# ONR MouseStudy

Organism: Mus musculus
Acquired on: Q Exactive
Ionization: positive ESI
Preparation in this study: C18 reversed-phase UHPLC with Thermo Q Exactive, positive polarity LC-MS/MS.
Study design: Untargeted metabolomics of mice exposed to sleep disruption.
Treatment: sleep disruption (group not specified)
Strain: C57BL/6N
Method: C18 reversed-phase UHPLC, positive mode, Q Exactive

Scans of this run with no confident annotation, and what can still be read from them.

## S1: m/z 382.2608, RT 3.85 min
strong (>30%): 161.1327 [C12H17+] 382.2596 [precursor]
medium (5-30%): 60.0812 [C3H10N+] 71.0494 [C4H7O+] 79.0545 [C6H7+] 81.0699 [C6H9+] 85.0284 [C4H5O2+] 91.0542 [C7H7+] 93.0699 [C7H9+] 95.0856 [C7H11+] 105.0703 [C8H9+] 107.0855 [C8H11+] 109.1011 [C8H13+] 119.0852 [C9H11+] 133.1014 [C10H13+] 135.1166 [C10H15+] 177.0544 [C10H9O3+] 213.0759 [C10H13O5+] 291.1941 [C18H27O3+ loss of C3H9NO2]
weak (<5%): 67.0546 [C5H7+] 69.0702 [C5H9+] 80.9481 85.0650 [C5H9O+] 97.1010 [C7H13+] 111.0436 [C6H7O2+] 121.1011 [C9H13+] 162.1369 167.1062 [C10H15O2+]
Annotation: The ion is C21H36NO5+. This scan alone may not settle the call. Estimated probability 0.91.

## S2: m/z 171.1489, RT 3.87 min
strong (>30%): 89.0710 [C3H9N2O+ loss of C6H10] 100.1121 [C6H14N+ loss of C3H5NO] 130.0611 142.1465 171.1493 [precursor]
medium (5-30%): 72.0447 [C3H6NO+ loss of C6H13N] 72.0810 [C4H10N+ loss of C5H9NO] 83.0857 [C6H11+ loss of C3H8N2O] 88.9526 101.1153 106.9632 113.1072 [C6H13N2+ loss of C3H6O] 130.9664 148.9770
weak (<5%): 55.0547 [C4H7+] 86.0966 [C5H12N+ loss of C4H7NO] 107.9505 111.0554 143.1502 148.0183
Annotation: C9H19N2O+; most likely C9H18N2O as [M+H]+. No structure assigned. Estimated probability 0.80.
Possible structures for C9H18N2O [M+H]+ (probability): 2-amino-N-cyclohexylpropanamide, CC(N)C(=O)NC1CCCCC1, p=25%; 1-Cyclohexyl-3-ethylurea, CCNC(=O)NC1CCCCC1, p=12%; none of these, p=63%

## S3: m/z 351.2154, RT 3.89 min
strong (>30%): 90.9766 271.2049 [C19H27O+ loss of CH4O4] 317.2109 333.2043 [C20H29O4+ loss of H2O] 351.2137 [precursor]
medium (5-30%): 71.0496 [C4H7O+] 81.0698 [C6H9+] 95.0854 [C7H11+] 109.1011 [C8H13+] 123.1167 [C9H15+] 133.1010 [C10H13+] 137.0960 [C9H13O+] 147.1167 [C11H15+] 149.0965 [C10H13O+] 173.1325 [C13H17+] 175.0964 [C8H15O4+] 197.1326 199.1478 [C15H19+] 201.1632 [C15H21+] 211.1477 217.1587 [C15H21O+] 245.1533 [C16H21O2+] 253.1947 [C19H25+ loss of CH6O5] 269.1890 [C19H25O+ loss of CH6O4] 287.1988 [C19H27O2+ loss of CH2O2 + H2O] 289.2144 [C19H29O2+ loss of CH2O3] 299.1989 315.1937 [C20H27O3+ loss of 2 H2O]
Annotation: C20H31O5+; most likely C20H30O5 as [M+H]+. No structure assigned. Estimated probability 0.82.
Possible structures for C20H30O5 [M+H]+ (probability): CC(C)C1(OO)C=C2C(=O)CC3C(C)(C(=O)O)CCCC3(C)C2CC1, p=24%; CC(C)C12CCC3(OO1)C(=CCC1C(C)(C(=O)O)CCCC13C)C2O, p=6%; CC1(C(=O)O)CCCC2(C)C1CCC1=CC3(C(C)(C)O)CCC12OO3, p=3%; CC(C)C12C=C3C(O)CC4C(C)(C(=O)O)CCCC4(C)C3(CC1)OO2, p=3%; none of these, p=64%

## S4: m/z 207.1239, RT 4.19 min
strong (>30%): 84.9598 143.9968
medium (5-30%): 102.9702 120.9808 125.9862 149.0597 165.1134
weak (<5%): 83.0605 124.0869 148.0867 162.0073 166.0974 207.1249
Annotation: Best ion formula, uncertain: C10H15N4O+. This spectrum alone may not be enough to confirm it. Much of the strong signal is not assigned to this ion.

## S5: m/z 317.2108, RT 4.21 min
strong (>30%): 147.0804 [C10H11O+] 148.0837 149.0963 [C10H13O+] 317.2105 [precursor]
medium (5-30%): 107.0492 [C7H7O+] 109.1012 [C8H13+] 150.0994 163.1119 [C11H15O+] 188.1148 270.1925 271.2048 [C19H27O+ loss of CH2O2]
weak (<5%): 81.0700 95.0853 [C7H11+] 107.0854 121.1013 [C9H13+] 133.1010 135.1169 [C10H15+] 147.1173 [C11H15+] 159.1165 [C12H15+] 164.1151 173.1322 187.1118 [C13H15O+] 189.1280 [C13H17O+] 211.1479 [C16H19+] 229.1593 253.1949 [C19H25+ loss of CH2O2 + H2O] 272.2093 299.1990
Annotation: C20H29O3+; most likely C20H28O3 as [M+H]+. No structure assigned. Estimated probability 0.92.
Possible structures for C20H28O3 [M+H]+ (probability): CC(C)C1=CC2=CCC3C(C)(C(=O)O)CCCC3(C)C2CC1=O, p=9%; CC(C)c1ccc2c(c1)C(O)CC1C(C)(C(=O)O)CCCC21C, p=5%; Spongia-13(16),14-dien-19-oic acid, CC1(C(=O)O)CCCC2(C)C1CCC1(C)c3cocc3CCC12, p=4%; CC(C)C1=CCC2C(=CCC3C(C)(C(=O)O)CCCC23C)C1=O, p=4%; none of these, p=78%

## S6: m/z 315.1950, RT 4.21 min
strong (>30%): 147.0803 [C10H11O+]
medium (5-30%): 148.0836 187.1116 [C13H15O+] 315.1949 [precursor]
weak (<5%): 109.1012 161.0961 163.1117 269.1895
Annotation: C20H27O3+; most likely C20H26O3 as [M+H]+. No structure assigned. Estimated probability 0.78.
Possible structures for C20H26O3 [M+H]+ (probability): CC(C)c1ccc2c(c1)C(=O)CC1C(C)(C(=O)O)CCCC21C, p=28%; C=C(C)c1ccc2c(c1)CCC1C(C)(CCCC1(C)C(=O)O)O2, p=4%; 12-Oxograndiflorenic acid, C=C1CC23CCC4C(C)(C(=O)O)CCCC4(C)C2=CC(=O)C1C3, p=3%; none of these, p=65%

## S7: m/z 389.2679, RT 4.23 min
strong (>30%): 85.0285 [C4H5O2+] 335.2367 [C24H31O+ loss of 3 H2O] 353.2475 [C24H33O2+ loss of 2 H2O] 354.2507 371.2584 [C24H35O3+ loss of H2O] 389.2685 [precursor]
medium (5-30%): 81.0700 [C6H9+] 93.0699 [C7H9+] 95.0855 [C7H11+] 105.0699 [C8H9+] 107.0855 [C8H11+] 109.1012 [C8H13+] 119.0855 [C9H11+] 121.1012 [C9H13+] 133.1011 [C10H13+] 135.1167 [C10H15+] 145.1010 [C11H13+] 147.1168 [C11H15+] 149.1325 [C11H17+] 157.1012 [C12H13+] 159.1169 [C12H15+] 171.1170 [C13H15+] 175.1116 [C12H15O+] 177.1272 [C12H17O+] 197.1324 [C15H17+] 211.1480 [C16H19+] 317.2262 [C24H29+ loss of H8O4] 336.2395
Annotation: The ion is C24H37O4+. Estimated probability 1.00.
Possible structures (probability): CC(CCC(=O)O)C1CCC2C3C(=O)C(O)C4CC(O)CCC4(C)C3CCC12C as [M+H-H2O]+, p=30%; 9(11),(5beta)-Cholenic acid-3alpha-ol-12-one, CC(CCC(=O)O)C1CCC2C3CCC4CC(O)CCC4(C)C3=CC(=O)C12C as [M+H]+, p=7%; 3beta-Hydroxy-11-oxo-5beta-chol-8-en-24-oic Acid, CC(CCC(=O)O)C1CCC2C3=C(C(=O)CC21C)C1(C)CCC(O)CC1CC3 as [M+H]+, p=5%; 3,6-Diketocholanic acid, CC(CCC(=O)O)C1CCC2C3CC(=O)C4CC(=O)CCC4(C)C3CCC12C as [M+H]+, p=4%; none of these, p=54%

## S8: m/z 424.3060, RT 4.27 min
strong (>30%): 353.2478 [C24H33O2+ loss of H9NO3] 371.2581 [C24H35O3+ loss of 2 H2O + NH3]
medium (5-30%): 299.1470 335.2369 [C24H31O+ loss of H11NO4] 354.2508 372.2617 389.2701 [C24H37O4+ loss of H2O + NH3] 424.3079 [precursor]
weak (<5%): 81.0701 93.0700 95.0856 [C7H11+] 107.0856 [C8H11+] 109.1012 119.0856 121.1012 159.1174 253.1947
Annotation: Likely 3-Dehydrocholic acid, CC(CCC(=O)O)C1CCC2C3C(O)CC4CC(=O)CCC4(C)C3CC(O)C12C or a close isomer (C24H38O5, [M+NH4]+). Likely class: Steroids and steroid derivatives. Estimated probability 0.87.
Possible structures for C24H38O5 [M+NH4]+ (probability): 3-Dehydrocholic acid, CC(CCC(=O)O)C1CCC2C3C(O)CC4CC(=O)CCC4(C)C3CC(O)C12C, p=39%; none of these, p=61%

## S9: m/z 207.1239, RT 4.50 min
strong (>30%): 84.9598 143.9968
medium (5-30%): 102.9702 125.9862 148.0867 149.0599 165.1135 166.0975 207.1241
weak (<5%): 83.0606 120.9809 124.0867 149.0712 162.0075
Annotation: Best ion formula, uncertain: C10H15N4O+. This spectrum alone may not be enough to confirm it. Much of the strong signal is not assigned to this ion.

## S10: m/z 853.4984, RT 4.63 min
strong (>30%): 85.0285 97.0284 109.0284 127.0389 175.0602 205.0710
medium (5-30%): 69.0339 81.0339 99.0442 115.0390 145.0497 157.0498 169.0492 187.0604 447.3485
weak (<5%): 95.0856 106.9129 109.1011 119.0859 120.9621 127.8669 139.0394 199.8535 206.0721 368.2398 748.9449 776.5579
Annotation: By mass alone: 115.0390 C5H7O3+, 85.0285 C4H5O2+, 81.0339 C5H5O+. Formula: undetermined. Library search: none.

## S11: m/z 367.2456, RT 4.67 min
strong (>30%): 367.2457 [precursor]
medium (5-30%): 85.0285 [C4H5O2+]
weak (<5%): 60.0812 67.0545 [C5H7+] 69.0701 81.0700 83.0855 90.9767 91.0543 95.0853 [C7H11+] 107.0854 [C8H11+] 109.1010 [C8H13+] 119.0854 133.1008 149.0959 167.1065 [C10H15O2+] 182.0771 189.1635 271.0381 276.8211 287.2009 333.2044
Annotation: Best ion formula, uncertain: C19H36NaO5+. This scan alone may not settle the call. Estimated probability 0.68.
Possible structures for C19H36O5 [M+Na]+ (probability): bempedoic acid, CC(C)(CCCCCC(O)CCCCCC(C)(C)C(=O)O)C(=O)O, p=18%; none of these, p=82%

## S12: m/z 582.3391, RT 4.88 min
strong (>30%): 146.0600 [C9H8NO+] 174.0552 [C10H8NO2+] 192.0654 [C10H10NO3+]
medium (5-30%): 147.0635 193.0684 208.0602 [C10H10NO4+]
weak (<5%): 107.0856 158.1943 162.0550 175.0587 355.2635 409.2600
Annotation: Best ion formula, uncertain: C34H48NO7+. Estimated probability 0.51.

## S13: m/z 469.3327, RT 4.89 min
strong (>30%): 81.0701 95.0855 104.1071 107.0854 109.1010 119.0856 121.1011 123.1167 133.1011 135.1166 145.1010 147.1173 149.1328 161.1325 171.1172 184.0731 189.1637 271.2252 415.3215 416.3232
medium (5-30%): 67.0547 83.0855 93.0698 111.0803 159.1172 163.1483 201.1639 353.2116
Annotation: By mass alone: 171.1172 C13H15+, 163.1483 C12H19+, 161.1325 C12H17+, 159.1172 C12H15+, 149.1328 C11H17+, 147.1173 C11H15+, 145.1010 C11H13+, 135.1166 C10H15+, 133.1011 C10H13+, 123.1167 C9H15+, 121.1011 C9H13+, 119.0856 C9H11+, 109.1010 C8H13+, 107.0854 C8H11+, 104.1071 C5H14NO+, 95.0855 C7H11+, 93.0698 C7H9+, 83.0855 C6H11+, 81.0701 C6H9+, 67.0547 C5H7+. Often a marker: 104.1071 (choline); isomers are possible. Formula: undetermined. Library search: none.
